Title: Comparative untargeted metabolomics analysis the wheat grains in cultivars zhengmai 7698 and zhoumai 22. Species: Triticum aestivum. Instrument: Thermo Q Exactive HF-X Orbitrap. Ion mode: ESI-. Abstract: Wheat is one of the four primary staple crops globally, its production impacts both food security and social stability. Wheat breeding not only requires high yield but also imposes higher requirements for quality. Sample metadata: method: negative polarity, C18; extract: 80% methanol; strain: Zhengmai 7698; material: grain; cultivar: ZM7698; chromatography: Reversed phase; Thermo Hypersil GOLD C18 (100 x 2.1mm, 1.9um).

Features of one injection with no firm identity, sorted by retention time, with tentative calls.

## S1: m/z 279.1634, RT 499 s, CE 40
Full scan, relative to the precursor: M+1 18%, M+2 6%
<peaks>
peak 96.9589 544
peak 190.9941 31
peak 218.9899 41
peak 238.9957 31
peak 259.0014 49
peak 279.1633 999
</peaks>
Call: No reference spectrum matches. Candidate ion formulas, none certain: C13H27O4S- 0.34.

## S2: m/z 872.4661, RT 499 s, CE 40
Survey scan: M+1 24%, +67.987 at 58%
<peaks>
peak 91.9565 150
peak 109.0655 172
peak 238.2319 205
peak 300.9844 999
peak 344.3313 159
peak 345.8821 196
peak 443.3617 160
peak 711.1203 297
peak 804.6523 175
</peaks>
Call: [M+CH3COO]- of C41H67NO15; a weak lead is midecamycin, CCC(=O)OC1CC(=O)OC(C)CC=CC=CC(O)C(C)CC(CC=O)C(OC2OC(C)C(OC3CC(C)(O)C(OC(=O)CC)C(C)O3)C(N(C)C)C2O)C1OC or something close to it.
Fragment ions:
m/z 344.3313 C24H42N-
m/z 109.0655 C7H9O-
Ranked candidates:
josamycin, COC1C(OC(C)=O)CC(=O)OC(C)CC=CC=CC(O)C(C)CC(CC=O)C1OC1OC(C)C(OC2CC(C)(O)C(OC(=O)CC(C)C)C(C)O2)C(N(C)C)C1O as [M+HCOO]-: 30%
midecamycin, CCC(=O)OC1CC(=O)OC(C)CC=CC=CC(O)C(C)CC(CC=O)C(OC2OC(C)C(OC3CC(C)(O)C(OC(=O)CC)C(C)O3)C(N(C)C)C2O)C1OC as [M+CH3COO]-: 4%
something else: 66%

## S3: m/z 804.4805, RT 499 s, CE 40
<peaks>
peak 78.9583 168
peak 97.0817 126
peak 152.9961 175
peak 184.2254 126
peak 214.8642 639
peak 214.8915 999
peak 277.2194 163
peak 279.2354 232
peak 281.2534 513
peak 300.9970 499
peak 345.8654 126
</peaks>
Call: Best ion formula, uncertain: C44H71NO10P-. Some main peaks are unassigned, so the spectrum may be mixed. The spectrum may be mixed.

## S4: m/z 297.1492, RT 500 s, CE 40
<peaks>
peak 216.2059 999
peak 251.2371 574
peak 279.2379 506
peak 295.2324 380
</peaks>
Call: Best ion formula, uncertain: C14H26NaO3S-. This ion alone may not settle the call. The spectrum may be mixed.

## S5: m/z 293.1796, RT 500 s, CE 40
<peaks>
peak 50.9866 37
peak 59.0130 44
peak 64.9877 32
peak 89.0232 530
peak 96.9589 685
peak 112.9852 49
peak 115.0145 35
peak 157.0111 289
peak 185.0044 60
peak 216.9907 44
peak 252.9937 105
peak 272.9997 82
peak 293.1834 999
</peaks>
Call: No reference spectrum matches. Candidate ion formulas, none certain: C14H29O4S- 0.46. The spectrum may be mixed.

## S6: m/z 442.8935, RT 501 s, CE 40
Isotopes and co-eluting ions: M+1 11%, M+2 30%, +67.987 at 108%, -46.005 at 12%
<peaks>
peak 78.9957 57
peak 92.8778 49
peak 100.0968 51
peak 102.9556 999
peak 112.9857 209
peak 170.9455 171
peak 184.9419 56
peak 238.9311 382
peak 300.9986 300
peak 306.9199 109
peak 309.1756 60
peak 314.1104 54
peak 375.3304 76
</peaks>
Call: Likely inorganic or metal-containing ion.

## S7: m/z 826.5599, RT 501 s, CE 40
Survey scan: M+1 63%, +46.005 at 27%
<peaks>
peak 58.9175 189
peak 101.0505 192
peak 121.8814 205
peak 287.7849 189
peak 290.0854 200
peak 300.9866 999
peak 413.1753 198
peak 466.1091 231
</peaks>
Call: Best ion formula, uncertain: C45H81NO10P-.

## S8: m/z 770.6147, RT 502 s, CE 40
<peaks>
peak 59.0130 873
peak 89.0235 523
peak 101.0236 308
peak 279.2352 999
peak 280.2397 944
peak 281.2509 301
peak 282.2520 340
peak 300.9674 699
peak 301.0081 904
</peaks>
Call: Best ion formula, uncertain: C44H84NO9-. The spectrum may be mixed.

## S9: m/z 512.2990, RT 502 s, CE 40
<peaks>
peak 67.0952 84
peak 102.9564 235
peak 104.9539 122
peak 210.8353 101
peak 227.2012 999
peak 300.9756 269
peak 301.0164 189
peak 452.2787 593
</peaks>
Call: Ion formula C23H47NO9P-; adduct and structure open. A better scan would help confirm this. The spectrum may be mixed.

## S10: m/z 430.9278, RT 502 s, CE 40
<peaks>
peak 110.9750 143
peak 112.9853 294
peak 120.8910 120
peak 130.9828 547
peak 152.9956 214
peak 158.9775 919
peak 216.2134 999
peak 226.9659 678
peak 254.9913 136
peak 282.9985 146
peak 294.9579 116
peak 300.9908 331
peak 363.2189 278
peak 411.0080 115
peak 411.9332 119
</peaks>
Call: Likely inorganic or metal-containing ion. A better scan would help confirm this. The spectrum may be mixed.

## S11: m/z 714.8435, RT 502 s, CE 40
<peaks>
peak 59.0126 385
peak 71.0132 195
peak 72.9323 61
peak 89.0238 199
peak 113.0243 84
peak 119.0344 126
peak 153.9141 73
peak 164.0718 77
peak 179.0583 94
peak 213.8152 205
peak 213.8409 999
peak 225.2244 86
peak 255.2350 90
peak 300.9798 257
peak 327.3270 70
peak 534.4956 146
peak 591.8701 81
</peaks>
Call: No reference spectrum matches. No confident formula. The spectrum may be mixed.

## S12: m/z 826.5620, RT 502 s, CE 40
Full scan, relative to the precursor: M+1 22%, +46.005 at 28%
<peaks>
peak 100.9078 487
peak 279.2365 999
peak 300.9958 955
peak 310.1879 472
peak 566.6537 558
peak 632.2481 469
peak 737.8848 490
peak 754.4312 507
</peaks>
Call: Best ion formula, uncertain: C45H81NO10P-. Some main peaks are unassigned, so the spectrum may be mixed.

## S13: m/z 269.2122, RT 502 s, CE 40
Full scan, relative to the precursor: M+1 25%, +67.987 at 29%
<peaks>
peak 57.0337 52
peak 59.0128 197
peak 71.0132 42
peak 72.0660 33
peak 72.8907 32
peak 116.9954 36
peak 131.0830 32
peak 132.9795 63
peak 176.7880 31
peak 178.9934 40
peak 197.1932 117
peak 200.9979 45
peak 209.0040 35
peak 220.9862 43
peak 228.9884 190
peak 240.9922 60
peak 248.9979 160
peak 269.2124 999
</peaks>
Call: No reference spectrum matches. No confident formula.

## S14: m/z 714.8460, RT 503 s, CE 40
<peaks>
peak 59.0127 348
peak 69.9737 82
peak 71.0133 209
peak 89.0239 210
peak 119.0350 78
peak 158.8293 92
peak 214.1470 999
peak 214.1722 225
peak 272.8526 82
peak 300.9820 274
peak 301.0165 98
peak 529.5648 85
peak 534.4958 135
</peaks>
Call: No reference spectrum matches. No confident formula. The spectrum may be mixed.

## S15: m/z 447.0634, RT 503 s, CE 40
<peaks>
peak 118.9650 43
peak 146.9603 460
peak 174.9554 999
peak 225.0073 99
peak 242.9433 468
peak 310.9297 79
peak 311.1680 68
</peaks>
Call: Likely inorganic or metal-containing ion. The spectrum may be mixed.

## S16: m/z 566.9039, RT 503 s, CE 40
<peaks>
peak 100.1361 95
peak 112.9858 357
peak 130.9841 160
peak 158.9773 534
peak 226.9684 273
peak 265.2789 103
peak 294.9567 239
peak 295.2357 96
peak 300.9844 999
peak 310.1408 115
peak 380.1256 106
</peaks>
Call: Likely inorganic or metal-containing ion. A better scan would help confirm this. The spectrum may be mixed.

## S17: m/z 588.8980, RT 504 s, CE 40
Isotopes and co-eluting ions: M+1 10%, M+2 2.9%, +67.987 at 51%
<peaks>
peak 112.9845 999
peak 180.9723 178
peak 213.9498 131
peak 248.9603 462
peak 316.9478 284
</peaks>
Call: Likely inorganic or metal-containing ion.

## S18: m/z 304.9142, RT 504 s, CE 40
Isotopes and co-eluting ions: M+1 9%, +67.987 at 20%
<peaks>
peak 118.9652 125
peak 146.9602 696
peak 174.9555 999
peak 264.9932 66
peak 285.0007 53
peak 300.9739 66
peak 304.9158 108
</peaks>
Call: Likely inorganic or metal-containing ion.

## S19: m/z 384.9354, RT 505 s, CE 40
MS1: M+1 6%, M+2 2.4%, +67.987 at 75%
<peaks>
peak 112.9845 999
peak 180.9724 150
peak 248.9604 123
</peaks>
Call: Probably not a sample metabolite as such: salt cluster ion, C6O6F9Na2-.

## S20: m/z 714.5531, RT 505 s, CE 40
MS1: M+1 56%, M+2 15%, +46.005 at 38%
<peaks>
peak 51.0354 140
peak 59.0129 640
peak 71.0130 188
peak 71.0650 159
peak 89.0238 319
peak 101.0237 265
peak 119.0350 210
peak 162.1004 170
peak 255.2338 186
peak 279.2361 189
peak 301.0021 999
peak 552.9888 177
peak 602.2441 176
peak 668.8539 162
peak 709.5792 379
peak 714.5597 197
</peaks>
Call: Best ion formula, uncertain: C40H76NO9-.

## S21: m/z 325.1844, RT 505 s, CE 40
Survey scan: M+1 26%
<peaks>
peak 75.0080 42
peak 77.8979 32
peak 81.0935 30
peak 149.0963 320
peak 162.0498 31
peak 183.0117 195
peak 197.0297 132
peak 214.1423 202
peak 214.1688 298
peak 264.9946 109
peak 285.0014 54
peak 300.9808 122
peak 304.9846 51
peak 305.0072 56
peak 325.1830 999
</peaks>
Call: Ion formula C18H29O3S-; adduct and structure open. A better scan would help confirm this.

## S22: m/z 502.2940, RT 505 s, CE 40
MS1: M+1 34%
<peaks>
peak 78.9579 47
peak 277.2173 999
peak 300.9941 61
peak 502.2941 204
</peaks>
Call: Best ion formula, uncertain: C25H45NO7P-. This ion alone may not settle the call.

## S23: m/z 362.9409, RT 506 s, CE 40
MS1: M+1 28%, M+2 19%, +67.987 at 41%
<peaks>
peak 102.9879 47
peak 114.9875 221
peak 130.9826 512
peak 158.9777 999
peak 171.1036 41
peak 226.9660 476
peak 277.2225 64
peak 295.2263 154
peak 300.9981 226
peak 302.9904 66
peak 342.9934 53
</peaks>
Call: Likely inorganic or metal-containing ion.

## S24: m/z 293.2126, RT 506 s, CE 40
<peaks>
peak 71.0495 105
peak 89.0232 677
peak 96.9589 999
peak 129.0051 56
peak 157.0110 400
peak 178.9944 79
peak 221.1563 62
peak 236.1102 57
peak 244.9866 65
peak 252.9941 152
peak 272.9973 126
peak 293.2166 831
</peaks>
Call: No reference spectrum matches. No confident formula. The spectrum may be mixed.

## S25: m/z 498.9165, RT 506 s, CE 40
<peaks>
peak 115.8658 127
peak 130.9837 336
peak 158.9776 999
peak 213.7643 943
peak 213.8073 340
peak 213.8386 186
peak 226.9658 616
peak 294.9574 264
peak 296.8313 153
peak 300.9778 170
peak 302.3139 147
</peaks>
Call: Likely inorganic or metal-containing ion. The spectrum may be mixed.
